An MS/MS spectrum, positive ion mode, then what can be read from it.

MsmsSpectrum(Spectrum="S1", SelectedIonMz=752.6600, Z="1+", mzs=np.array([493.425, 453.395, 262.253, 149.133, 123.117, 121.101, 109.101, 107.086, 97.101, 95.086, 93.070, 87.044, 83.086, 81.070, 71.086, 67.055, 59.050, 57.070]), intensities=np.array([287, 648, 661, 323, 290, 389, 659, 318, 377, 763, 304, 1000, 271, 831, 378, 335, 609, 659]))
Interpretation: By mass alone: 149.133 C11H17+, 123.117 C9H15+, 109.101 C8H13+, 107.086 C8H11+, 97.101 C7H13+, 95.086 C7H11+, 93.070 C7H9+, 87.044 C4H7O2+, 83.086 C6H11+, 81.070 C6H9+, 71.086 C5H11+, 67.055 C5H7+, 59.050 C3H7O+, 57.070 C4H9+. RT = 449 s

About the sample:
Source: Homo sapiens
Mass spectrometer: Q Exactive
Preparation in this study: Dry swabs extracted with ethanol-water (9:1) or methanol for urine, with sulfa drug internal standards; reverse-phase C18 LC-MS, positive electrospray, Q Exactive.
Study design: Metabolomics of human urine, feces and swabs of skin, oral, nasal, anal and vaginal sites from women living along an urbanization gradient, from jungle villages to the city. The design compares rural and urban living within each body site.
Sample metadata: method: C18 positive ESI, Q Exactive; clinical group: healthy; extract: ethanol-water (9:1); material: vagina
Study: Amerindians UrbanizationGradient
Keywords: feces, urine, skin, urban
